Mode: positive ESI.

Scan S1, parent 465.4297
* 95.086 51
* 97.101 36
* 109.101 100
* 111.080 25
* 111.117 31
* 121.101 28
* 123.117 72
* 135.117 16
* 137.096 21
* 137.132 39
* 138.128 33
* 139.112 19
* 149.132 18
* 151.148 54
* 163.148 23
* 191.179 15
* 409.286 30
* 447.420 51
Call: C30H57O3+; most likely C30H56O3 as [M+H]+. No structure assigned. (p = 0.74). Retention 34.4 min.
Peak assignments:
447.420 C30H55O2+ loss of H2O
191.179 C14H23+
163.148 C12H19+
151.148 C11H19+
149.132 C11H17+
139.112 C9H15O+
137.132 C10H17+
137.096 C9H13O+
135.117 C10H15+
123.117 C9H15+
121.101 C9H13+
111.117 C8H15+
111.080 C7H11O+
109.101 C8H13+
97.101 C7H13+
95.086 C7H11+

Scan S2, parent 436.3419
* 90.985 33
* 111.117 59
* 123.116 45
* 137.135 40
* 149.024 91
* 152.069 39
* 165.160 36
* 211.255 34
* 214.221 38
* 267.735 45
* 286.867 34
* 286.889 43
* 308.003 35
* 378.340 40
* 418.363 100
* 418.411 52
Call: Tentative composition C26H46NO4+. Retention 34.6 min.

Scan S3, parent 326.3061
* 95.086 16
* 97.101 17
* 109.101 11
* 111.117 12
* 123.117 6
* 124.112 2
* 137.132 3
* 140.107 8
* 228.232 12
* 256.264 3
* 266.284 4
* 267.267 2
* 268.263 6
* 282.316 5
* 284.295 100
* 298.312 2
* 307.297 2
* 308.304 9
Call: C20H40NO2+; most likely C20H39NO2 as [M+H]+. No structure assigned. (p = 0.80). Retention 34.9 min.
Peak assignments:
284.295 C18H38NO+ loss of C2H2O
282.316 C19H40N+ loss of CO2
268.263 C17H34NO+ loss of C3H6O
228.232 C14H30NO+ loss of C6H10O
140.107 C8H14NO+ loss of C12H26O
123.117 C9H15+
111.117 C8H15+
109.101 C8H13+
97.101 C7H13+
95.086 C7H11+

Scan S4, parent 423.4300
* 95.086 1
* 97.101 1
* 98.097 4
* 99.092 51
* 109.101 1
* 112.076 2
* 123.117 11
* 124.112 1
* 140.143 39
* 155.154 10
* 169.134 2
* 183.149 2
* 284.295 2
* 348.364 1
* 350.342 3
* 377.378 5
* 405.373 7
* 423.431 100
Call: Tentatively N-(2,2,6,6-tetramethylpiperidin-4-yl)octadecanamide, CCCCCCCCCCCCCCCCCC(=O)NC1CC(C)(C)NC(C)(C)C1 or a related isomer (C27H54N2O, [M+H]+). (p = 0.65). Retention 34.9 min.
Peak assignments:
423.431 precursor
377.378 C26H49O+ loss of CH6N2
350.342 C23H44NO+ loss of C4H11N
183.149 C10H19N2O+
155.154 C9H19N2+
140.143 C9H18N+
123.117 C9H15+
99.092 C5H11N2+
98.097 C6H12N+
Possible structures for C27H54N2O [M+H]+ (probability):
0.65 N-(2,2,6,6-tetramethylpiperidin-4-yl)octadecanamide, CCCCCCCCCCCCCCCCCC(=O)NC1CC(C)(C)NC(C)(C)C1
0.35 not listed

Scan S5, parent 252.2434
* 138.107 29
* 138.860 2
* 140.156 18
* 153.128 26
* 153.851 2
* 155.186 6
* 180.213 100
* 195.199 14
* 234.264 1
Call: Composition C15H30N3+; not identified further. This scan alone may not settle the call. Much of the strong signal is not assigned to this ion. Retention 34.5 min.

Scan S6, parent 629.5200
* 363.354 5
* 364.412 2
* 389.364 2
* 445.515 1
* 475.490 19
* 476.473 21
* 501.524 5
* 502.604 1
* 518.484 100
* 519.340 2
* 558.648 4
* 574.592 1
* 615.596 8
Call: Likely inorganic or metal-containing ion. This scan alone may not settle the call. (p = 0.78). Retention 34.6 min.

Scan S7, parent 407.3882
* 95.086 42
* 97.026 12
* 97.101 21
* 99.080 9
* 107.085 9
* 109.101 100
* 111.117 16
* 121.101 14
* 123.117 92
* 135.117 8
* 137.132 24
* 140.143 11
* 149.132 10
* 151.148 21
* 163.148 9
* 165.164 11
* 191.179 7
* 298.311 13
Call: C27H51O2+; most likely C27H50O2 as [M+H]+. No structure assigned. (p = 0.89). Retention 34.7 min.
Peak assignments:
191.179 C14H23+
165.164 C12H21+
163.148 C12H19+
151.148 C11H19+
149.132 C11H17+
137.132 C10H17+
135.117 C10H15+
123.117 C9H15+
121.101 C9H13+
111.117 C8H15+
109.101 C8H13+
107.085 C8H11+
99.080 C6H11O+
97.101 C7H13+
95.086 C7H11+

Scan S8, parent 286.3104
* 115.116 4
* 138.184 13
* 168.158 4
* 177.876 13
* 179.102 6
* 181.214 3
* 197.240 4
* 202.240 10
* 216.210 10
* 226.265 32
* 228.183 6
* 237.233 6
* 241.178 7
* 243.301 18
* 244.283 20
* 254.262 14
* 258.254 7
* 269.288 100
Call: Tentative composition C18H40NO+. Retention 34.9 min.

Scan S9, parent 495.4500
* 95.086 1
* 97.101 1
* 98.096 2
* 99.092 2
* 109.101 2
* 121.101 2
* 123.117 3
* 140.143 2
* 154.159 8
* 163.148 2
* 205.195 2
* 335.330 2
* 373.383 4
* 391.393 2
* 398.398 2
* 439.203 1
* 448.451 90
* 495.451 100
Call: Formula candidates: C30H59N2O3+ 0.55. Under C30H59N2O3+: fragments: 373.383 C27H49+, 154.159 C10H20N+. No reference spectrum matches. Retention 35.0 min.

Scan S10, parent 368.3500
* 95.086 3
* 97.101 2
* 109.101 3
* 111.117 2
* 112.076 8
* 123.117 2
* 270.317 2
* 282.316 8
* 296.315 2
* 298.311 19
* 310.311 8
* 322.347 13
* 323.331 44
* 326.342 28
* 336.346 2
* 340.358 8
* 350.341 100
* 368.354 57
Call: Tentative composition C23H46NO2+. This scan alone may not settle the call. (p = 0.71). Retention 34.9 min.
Peak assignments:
368.354 precursor
350.341 C23H44NO+ loss of H2O
340.358 C22H46NO+ loss of CO
326.342 C21H44NO+ loss of C2H2O
323.331 C22H43O+ loss of CH3NO
322.347 C22H44N+ loss of CH2O2
310.311 C20H40NO+ loss of C3H6O
298.311 C19H40NO+ loss of C4H6O
282.316 C19H40N+ loss of C4H6O2

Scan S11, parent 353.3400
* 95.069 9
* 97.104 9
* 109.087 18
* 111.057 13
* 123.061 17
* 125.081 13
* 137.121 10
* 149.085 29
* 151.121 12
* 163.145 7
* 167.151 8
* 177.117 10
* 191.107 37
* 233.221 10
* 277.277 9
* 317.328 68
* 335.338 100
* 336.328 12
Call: Composition C23H45O2+; not identified further. This scan alone may not settle the call. Much of the strong signal is not assigned to this ion. Retention 34.6 min.

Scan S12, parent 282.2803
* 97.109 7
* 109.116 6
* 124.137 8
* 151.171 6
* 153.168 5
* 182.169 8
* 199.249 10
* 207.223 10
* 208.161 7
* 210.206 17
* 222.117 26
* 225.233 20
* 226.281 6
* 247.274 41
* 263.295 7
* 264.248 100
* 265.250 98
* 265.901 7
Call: Tentative composition C18H36NO+. This scan alone may not settle the call. Much of the strong signal is not assigned to this ion. Retention 34.9 min.

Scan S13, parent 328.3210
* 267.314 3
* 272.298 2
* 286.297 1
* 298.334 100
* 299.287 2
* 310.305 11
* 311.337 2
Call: Tentative composition C20H42NO2+. Much of the strong signal is not assigned to this ion. Retention 34.8 min.

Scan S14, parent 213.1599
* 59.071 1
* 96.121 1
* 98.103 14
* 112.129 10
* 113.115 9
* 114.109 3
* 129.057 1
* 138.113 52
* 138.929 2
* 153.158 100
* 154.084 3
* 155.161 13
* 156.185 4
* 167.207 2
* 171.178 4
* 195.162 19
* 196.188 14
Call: Composition C11H21N2O2+; not identified further. This scan alone may not settle the call. Much of the strong signal is not assigned to this ion. Retention 34.5 min.

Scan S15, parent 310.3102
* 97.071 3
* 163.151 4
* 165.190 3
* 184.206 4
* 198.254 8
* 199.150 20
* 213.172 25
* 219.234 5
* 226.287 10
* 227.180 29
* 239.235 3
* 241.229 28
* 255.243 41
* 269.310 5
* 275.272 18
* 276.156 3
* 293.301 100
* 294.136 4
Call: Tentative composition C20H40NO+. This scan alone may not settle the call. Much of the strong signal is not assigned to this ion. Retention 34.7 min.

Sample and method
Species: Homo sapiens
Instrument: LTQ Orbitrap Velos
Study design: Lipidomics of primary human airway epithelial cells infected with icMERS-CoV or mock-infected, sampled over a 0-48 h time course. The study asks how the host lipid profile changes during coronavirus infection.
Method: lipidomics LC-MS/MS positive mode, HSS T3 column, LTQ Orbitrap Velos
Material: primary human airway epithelial cells
Time: 36 h
Treatment: mock infection
Title: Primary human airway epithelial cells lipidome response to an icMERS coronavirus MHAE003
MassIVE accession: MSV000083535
